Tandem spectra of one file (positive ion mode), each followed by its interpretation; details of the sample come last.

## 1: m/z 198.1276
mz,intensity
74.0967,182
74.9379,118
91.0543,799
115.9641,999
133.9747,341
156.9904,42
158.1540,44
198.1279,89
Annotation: Composition C14H16N+; not identified further. Much of the strong signal is not assigned to this ion. Retention time: 8.5 min.

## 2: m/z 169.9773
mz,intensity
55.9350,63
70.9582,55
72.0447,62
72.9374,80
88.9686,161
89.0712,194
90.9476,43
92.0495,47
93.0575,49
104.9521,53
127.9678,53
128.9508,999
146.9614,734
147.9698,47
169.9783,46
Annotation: Likely inorganic or metal-containing ion. Retention time: 8.6 min.

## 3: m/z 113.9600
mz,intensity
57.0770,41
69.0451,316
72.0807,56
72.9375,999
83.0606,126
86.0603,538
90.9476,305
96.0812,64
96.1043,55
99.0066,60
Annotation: Likely inorganic or metal-containing ion. A better scan would help confirm this. Retention time: 8.5 min.

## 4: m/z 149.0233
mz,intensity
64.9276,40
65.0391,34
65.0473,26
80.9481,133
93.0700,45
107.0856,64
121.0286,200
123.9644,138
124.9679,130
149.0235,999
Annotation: Composition C8H5O3+; not identified further. Retention time: 8.6 min.

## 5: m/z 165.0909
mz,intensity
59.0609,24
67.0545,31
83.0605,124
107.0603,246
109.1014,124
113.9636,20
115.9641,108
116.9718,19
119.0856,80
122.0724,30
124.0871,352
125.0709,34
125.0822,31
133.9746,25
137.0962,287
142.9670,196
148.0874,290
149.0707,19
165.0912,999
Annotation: Composition C10H13O2+; not identified further. Retention time: 8.8 min.

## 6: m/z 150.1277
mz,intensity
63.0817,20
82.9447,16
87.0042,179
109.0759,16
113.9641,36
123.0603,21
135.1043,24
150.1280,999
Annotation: Tentative composition C10H16N+. Retention time: 8.5 min.

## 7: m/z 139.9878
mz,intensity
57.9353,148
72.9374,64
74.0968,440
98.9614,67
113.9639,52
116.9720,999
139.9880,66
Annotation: Likely inorganic or metal-containing ion. Retention time: 8.8 min.

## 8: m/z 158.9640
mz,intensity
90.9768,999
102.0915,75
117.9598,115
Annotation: Likely inorganic or metal-containing ion. Retention time: 8.7 min.

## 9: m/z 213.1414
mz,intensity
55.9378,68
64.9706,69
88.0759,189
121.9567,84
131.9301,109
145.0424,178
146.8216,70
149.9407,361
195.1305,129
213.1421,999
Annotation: Likely inorganic or metal-containing ion. A better scan would help confirm this. Retention time: 8.6 min.

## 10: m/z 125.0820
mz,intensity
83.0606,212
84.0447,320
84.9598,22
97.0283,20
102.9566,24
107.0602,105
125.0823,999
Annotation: Tentative composition C5H9N4+. A better scan would help confirm this. Retention time: 8.5 min.

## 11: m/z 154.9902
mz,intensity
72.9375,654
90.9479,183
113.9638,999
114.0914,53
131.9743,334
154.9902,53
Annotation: Likely inorganic or metal-containing ion. Retention time: 8.7 min.

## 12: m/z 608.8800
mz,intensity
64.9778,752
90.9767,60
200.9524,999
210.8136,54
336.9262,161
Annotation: Likely inorganic or metal-containing ion. Retention time: 8.5 min.

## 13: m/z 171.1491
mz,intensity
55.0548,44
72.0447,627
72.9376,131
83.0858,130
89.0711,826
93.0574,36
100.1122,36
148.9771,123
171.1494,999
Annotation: [M+H]+ of C9H18N2O; best candidate, uncertain: 3-Cyclohexyl-1,1-dimethylurea, CN(C)C(=O)NC1CCCCC1. Retention time: 8.6 min.
Ranked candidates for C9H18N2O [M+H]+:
3-Cyclohexyl-1,1-dimethylurea, CN(C)C(=O)NC1CCCCC1 (0.58)
none of these (0.42)
Annotated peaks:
55.0548 C4H7+ (loss of C5H12N2O)
72.0447 C3H6NO+ (loss of C6H13N)
83.0858 C6H11+ (loss of C3H8N2O)
89.0711 C3H9N2O+ (loss of C6H10)
100.1122 C6H14N+ (loss of C3H5NO)
171.1494 precursor

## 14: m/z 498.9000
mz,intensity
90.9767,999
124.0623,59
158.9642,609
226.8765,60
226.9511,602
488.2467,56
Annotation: Reads as salt cluster ion (C7H3O10F6Na6+). Retention time: 8.7 min.

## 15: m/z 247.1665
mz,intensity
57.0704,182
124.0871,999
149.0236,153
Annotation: Composition C12H19N6+; not identified further. A better scan would help confirm this. Retention time: 8.7 min.
Annotated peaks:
57.0704 C4H9+ (loss of C8H10N6)
124.0871 C6H10N3+ (loss of C6H9N3)

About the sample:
Organism: Rattus norvegicus
Mass spectrometer: Q Exactive
Study design: Fecal metabolomics of rats on a control or prebiotic diet, housed under normal light-dark cycles (NLD) or chronic disruption of rhythms (CDR), with sleep disruption (SD) or home cage (HC) conditions. The study asks how diet and circadian disruption change the gut metabolome.
Preparation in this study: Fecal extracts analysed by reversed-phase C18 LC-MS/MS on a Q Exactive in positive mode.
Material: feces
Treatment: control diet
Setting: chronic disruption of rhythms
Study: ONR Primary - Rat - fecal
